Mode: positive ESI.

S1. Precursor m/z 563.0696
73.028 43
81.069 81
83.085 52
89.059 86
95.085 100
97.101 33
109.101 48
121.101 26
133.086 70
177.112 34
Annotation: By mass alone: 121.101 C9H13+, 109.101 C8H13+, 97.101 C7H13+, 95.085 C7H11+, 89.059 C4H9O2+, 83.085 C6H11+, 81.069 C6H9+, 73.028 C3H5O2+. Tentative formulas, best first: C24H19O16+ (score 0.44, explains 89%). RT = 644 s

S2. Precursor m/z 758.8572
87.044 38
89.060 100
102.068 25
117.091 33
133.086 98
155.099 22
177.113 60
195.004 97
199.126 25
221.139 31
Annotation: By mass alone: 117.091 C6H13O2+, 89.060 C4H9O2+, 87.044 C4H7O2+. RT = 643 s

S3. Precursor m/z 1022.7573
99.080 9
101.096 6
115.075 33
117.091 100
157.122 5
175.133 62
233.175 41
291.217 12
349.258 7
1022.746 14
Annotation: Tentatively CC(O)COC(C)COC(C)COC(C)COC(C)COC(C)COC(C)COC(C)COC(C)COC(C)COC(C)COC(C)COC(C)COC(C)COC(C)COC(C)COC(C)CO (C51H104O18, [M+NH4]+). RT = 646 s.
Chance of each structure for C51H104O18 [M+NH4]+: CC(O)COC(C)COC(C)COC(C)COC(C)COC(C)COC(C)COC(C)COC(C)COC(C)COC(C)COC(C)COC(C)COC(C)COC(C)COC(C)COC(C)CO, p=0.59; not listed, p=0.41
Peak formulas, by exact mass: 1022.746 = precursor; 349.258 = C18H37O6+; 291.217 = C15H31O5+; 233.175 = C12H25O4+; 175.133 = C9H19O3+; 157.122 = C9H17O2+; 117.091 = C6H13O2+; 115.075 = C6H11O2+; 101.096 = C6H13O+; 99.080 = C6H11O+

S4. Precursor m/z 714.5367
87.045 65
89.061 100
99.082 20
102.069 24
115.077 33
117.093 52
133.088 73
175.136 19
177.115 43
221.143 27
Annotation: Best ion formula, uncertain: C36H76NO12+. This ion alone may not settle the call. RT = 647 s

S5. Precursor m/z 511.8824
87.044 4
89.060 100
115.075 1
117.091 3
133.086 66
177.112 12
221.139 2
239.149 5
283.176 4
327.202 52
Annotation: By mass alone: 89.060 C4H9O2+. RT = 649 s

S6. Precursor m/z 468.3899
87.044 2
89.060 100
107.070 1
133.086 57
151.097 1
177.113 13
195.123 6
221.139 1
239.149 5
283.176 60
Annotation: Ion C24H54NO7+, likely [M+NH4]+ of C24H50O7; structure open. Likely class: Organooxygen compounds. RT = 649 s.
Chance of each structure for C24H50O7 [M+NH4]+: Hexaethylene glycol monododecyl ether, CCCCCCCCCCCCOCCOCCOCCOCCOCCOCCO, p=0.38; CCCCCCCCCCC(C)OCCOCCOCCOCCOCCOCCO (in silico), p=0.05; not listed, p=0.57
Peak formulas, by exact mass: 283.176 = C12H27O7+; 239.149 = C10H23O6+; 195.123 = C8H19O5+

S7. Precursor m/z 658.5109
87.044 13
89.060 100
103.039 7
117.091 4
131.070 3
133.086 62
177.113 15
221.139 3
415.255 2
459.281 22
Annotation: Ion C33H72NO11+, likely [M+NH4]+ of C33H68O11; structure open. Likely class: Organooxygen compounds. RT = 645 s.
Chance of each structure for C33H68O11 [M+NH4]+: C13-Alcohol-10-ethoxylate, CCCCCCCCCCCCCOCCOCCOCCOCCOCCOCCOCCOCCOCCOCCO, p=0.23; CCCCCCCCCCCC(C)OCCOCCOCCOCCOCCOCCOCCOCCOCCOCCO, p=0.20; CC(C)CCCCCCCCCCOCCOCCOCCOCCOCCOCCOCCOCCOCCOCCO, p=0.05; not listed, p=0.52
Peak formulas, by exact mass: 459.281 = C20H43O11+; 177.113 = C8H17O4+; 117.091 = C6H13O2+; 103.039 = C4H7O3+; 89.060 = C4H9O2+; 87.044 = C4H7O2+

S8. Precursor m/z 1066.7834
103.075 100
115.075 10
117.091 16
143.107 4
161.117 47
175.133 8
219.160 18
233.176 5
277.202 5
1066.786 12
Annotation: By mass alone: 161.117 C8H17O3+, 117.091 C6H13O2+, 115.075 C6H11O2+, 103.075 C5H11O2+. RT = 645 s

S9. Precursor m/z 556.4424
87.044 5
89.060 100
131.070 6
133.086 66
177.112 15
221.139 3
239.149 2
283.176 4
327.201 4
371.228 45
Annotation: Likely Octaethylene glycol monododecyl ether, CCCCCCCCCCCCOCCOCCOCCOCCOCCOCCOCCOCCO or a close isomer (C28H58O9, [M+NH4]+). Likely class: Organooxygen compounds. RT = 647 s.
Chance of each structure for C28H58O9 [M+NH4]+: Octaethylene glycol monododecyl ether, CCCCCCCCCCCCOCCOCCOCCOCCOCCOCCOCCOCCO, p=0.74; not listed, p=0.26
Peak formulas, by exact mass: 371.228 = C16H35O9+; 327.201 = C14H31O8+; 283.176 = C12H27O7+; 177.112 = C8H17O4+; 131.070 = C6H11O3+; 89.060 = C4H9O2+; 87.044 = C4H7O2+

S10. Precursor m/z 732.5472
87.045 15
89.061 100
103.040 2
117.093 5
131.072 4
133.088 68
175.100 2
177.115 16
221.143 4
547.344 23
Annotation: Best ion formula, uncertain: C36H78NO13+. This ion alone may not settle the call. RT = 643 s

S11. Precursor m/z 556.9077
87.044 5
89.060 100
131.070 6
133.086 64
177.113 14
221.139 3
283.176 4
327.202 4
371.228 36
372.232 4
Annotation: By mass alone: 131.070 C6H11O3+, 89.060 C4H9O2+. RT = 649 s

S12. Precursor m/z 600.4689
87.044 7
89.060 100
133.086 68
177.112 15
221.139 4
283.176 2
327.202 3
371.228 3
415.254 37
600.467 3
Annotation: Likely Polidocanol, CCCCCCCCCCCCOCCOCCOCCOCCOCCOCCOCCOCCOCCO or a close isomer (C30H62O10, [M+NH4]+). Likely class: Organooxygen compounds. RT = 646 s.
Chance of each structure for C30H62O10 [M+NH4]+: Polidocanol, CCCCCCCCCCCCOCCOCCOCCOCCOCCOCCOCCOCCOCCO, p=0.86; not listed, p=0.14
Peak formulas, by exact mass: 600.467 = precursor; 415.254 = C18H39O10+; 177.112 = C8H17O4+; 89.060 = C4H9O2+; 87.044 = C4H7O2+

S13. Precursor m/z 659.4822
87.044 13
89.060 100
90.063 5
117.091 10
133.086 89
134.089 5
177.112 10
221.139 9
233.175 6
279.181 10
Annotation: By mass alone: 117.091 C6H13O2+, 89.060 C4H9O2+, 87.044 C4H7O2+. RT = 649 s

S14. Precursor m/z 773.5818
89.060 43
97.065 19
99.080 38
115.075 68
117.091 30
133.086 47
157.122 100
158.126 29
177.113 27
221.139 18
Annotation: By mass alone: 157.122 C9H17O2+, 117.091 C6H13O2+, 115.075 C6H11O2+, 99.080 C6H11O+, 97.065 C6H9O+, 89.060 C4H9O2+. RT = 643 s

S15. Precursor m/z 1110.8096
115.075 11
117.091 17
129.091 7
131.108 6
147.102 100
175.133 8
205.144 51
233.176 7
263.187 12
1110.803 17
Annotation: By mass alone: 147.102 C7H15O3+, 129.091 C7H13O2+, 117.091 C6H13O2+, 115.075 C6H11O2+. RT = 644 s

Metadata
Organism or sample type: Escherichia coli
MS platform: Orbitrap ID-X
Method: Orbitrap ID-X LC-MS/MS
Medium: M20
Extract: XAD resin
Title: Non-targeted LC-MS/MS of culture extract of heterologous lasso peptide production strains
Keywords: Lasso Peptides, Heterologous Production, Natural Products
